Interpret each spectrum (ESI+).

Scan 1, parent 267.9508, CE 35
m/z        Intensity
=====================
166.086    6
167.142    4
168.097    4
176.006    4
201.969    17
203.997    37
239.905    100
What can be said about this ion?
Reads as inorganic or metal-containing ion. A better scan would help confirm this. Confidence 0.78. Observed at 0.3 min.

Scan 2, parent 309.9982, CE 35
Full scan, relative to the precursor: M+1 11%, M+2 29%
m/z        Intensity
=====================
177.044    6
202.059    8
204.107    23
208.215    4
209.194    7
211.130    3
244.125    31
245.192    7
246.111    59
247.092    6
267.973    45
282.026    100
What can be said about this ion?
Reads as inorganic or metal-containing ion. A better scan would help confirm this. Confidence 0.78. Observed at 0.3 min.

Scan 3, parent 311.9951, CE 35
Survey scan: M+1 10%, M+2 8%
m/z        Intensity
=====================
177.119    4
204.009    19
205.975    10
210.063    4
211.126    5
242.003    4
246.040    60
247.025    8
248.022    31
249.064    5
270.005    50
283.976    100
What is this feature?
Reads as inorganic or metal-containing ion. A better scan would help confirm this. Confidence 0.78. Observed at 0.3 min.

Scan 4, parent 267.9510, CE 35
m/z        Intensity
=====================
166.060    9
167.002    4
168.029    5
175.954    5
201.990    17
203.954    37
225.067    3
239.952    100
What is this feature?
Reads as inorganic or metal-containing ion. A better scan would help confirm this. Confidence 0.78. Observed at 0.3 min.

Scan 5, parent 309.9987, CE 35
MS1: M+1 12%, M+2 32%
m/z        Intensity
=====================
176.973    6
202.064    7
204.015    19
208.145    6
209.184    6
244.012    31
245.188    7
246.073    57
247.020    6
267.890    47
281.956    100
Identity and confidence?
Reads as inorganic or metal-containing ion. A better scan would help confirm this. Confidence 0.78. Observed at 0.3 min.

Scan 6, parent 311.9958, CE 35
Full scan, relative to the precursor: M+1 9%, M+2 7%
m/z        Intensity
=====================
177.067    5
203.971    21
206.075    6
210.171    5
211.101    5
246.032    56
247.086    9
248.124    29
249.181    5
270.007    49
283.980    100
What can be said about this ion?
Reads as inorganic or metal-containing ion. A better scan would help confirm this. Confidence 0.78. Observed at 0.3 min.

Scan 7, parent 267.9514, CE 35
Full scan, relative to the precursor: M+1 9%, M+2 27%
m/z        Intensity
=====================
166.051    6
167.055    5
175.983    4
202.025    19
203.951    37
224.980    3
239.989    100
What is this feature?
Reads as inorganic or metal-containing ion. A better scan would help confirm this. Confidence 0.78. Observed at 0.4 min.

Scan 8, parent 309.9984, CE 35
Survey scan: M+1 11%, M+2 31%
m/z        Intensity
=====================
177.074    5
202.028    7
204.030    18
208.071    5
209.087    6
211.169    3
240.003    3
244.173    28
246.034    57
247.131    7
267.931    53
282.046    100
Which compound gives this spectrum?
Reads as inorganic or metal-containing ion. A better scan would help confirm this. Confidence 0.78. Observed at 0.4 min.

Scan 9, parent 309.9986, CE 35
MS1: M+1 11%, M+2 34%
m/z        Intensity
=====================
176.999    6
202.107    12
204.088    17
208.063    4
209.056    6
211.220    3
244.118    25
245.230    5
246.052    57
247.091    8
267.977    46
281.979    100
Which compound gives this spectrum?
Reads as inorganic or metal-containing ion. A better scan would help confirm this. Confidence 0.78. Observed at 0.4 min.

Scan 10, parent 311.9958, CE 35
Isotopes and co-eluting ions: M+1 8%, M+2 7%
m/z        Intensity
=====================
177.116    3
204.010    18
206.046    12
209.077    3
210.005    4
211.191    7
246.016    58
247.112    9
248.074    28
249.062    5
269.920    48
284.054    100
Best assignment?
Reads as inorganic or metal-containing ion. A better scan would help confirm this. Confidence 0.78. Observed at 0.4 min.

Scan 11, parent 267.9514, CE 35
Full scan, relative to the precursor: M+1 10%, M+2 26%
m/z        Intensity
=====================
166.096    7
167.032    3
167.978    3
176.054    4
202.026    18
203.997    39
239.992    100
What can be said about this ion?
Reads as inorganic or metal-containing ion. A better scan would help confirm this. Confidence 0.78. Observed at 0.4 min.

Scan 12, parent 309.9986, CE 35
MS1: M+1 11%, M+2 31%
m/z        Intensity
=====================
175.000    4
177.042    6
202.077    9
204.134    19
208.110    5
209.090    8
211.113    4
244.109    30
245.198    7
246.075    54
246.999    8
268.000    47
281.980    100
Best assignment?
Reads as inorganic or metal-containing ion. A better scan would help confirm this. Confidence 0.78. Observed at 0.4 min.

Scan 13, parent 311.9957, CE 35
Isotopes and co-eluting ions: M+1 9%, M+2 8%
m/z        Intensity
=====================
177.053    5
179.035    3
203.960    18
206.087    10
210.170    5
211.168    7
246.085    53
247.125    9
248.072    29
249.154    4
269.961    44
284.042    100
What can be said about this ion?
Reads as inorganic or metal-containing ion. A better scan would help confirm this. Confidence 0.78. Observed at 0.4 min.

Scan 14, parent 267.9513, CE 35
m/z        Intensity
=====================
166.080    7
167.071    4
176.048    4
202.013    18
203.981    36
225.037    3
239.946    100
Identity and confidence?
Reads as inorganic or metal-containing ion. A better scan would help confirm this. Confidence 0.78. Observed at 0.4 min.

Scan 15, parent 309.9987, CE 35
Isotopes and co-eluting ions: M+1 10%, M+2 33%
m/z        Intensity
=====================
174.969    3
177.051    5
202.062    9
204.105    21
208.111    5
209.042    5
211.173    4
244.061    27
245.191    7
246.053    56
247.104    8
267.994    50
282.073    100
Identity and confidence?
Reads as inorganic or metal-containing ion. A better scan would help confirm this. Confidence 0.78. Observed at 0.4 min.

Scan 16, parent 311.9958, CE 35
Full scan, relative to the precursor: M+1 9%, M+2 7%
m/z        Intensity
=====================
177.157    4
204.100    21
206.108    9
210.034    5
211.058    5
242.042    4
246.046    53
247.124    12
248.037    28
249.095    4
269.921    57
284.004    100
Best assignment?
Reads as inorganic or metal-containing ion. A better scan would help confirm this. Confidence 0.78. Observed at 0.4 min.

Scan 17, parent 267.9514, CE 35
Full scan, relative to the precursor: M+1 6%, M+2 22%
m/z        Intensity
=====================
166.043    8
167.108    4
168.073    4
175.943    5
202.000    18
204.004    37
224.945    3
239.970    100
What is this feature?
Reads as inorganic or metal-containing ion. A better scan would help confirm this. Confidence 0.78. Observed at 0.5 min.

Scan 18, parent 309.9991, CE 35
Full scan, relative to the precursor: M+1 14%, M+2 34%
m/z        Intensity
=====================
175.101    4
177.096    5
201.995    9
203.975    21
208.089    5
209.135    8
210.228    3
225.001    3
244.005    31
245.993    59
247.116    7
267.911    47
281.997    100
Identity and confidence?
Reads as inorganic or metal-containing ion. A better scan would help confirm this. Confidence 0.78. Observed at 0.5 min.

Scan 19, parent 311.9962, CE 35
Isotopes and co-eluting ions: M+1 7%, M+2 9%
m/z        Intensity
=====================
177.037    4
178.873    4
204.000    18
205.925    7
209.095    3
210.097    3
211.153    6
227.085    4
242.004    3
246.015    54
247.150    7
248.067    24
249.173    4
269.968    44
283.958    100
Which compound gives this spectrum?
Reads as inorganic or metal-containing ion. A better scan would help confirm this. Confidence 0.78. Observed at 0.5 min.

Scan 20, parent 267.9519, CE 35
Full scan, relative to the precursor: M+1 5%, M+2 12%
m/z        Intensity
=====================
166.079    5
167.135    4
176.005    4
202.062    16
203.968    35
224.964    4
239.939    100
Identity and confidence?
Reads as inorganic or metal-containing ion. Confidence 0.80. Observed at 0.5 min.

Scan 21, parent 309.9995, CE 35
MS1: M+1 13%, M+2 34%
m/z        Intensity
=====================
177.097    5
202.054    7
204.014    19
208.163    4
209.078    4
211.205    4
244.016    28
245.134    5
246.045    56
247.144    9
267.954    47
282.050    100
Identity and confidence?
Reads as inorganic or metal-containing ion. A better scan would help confirm this. Confidence 0.78. Observed at 0.5 min.

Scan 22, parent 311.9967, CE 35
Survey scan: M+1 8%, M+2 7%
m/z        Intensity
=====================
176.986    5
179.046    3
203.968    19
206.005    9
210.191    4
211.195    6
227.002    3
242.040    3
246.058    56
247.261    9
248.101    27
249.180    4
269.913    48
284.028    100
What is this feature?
Reads as inorganic or metal-containing ion. A better scan would help confirm this. Confidence 0.78. Observed at 0.5 min.

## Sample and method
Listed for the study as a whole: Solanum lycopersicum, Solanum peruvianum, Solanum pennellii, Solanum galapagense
Acquired on: LTQ-FT (Thermo Fisher Scientific)
This injection: organism: Solanum galapagense; tissue: fruit; cultivar: LA1408
Data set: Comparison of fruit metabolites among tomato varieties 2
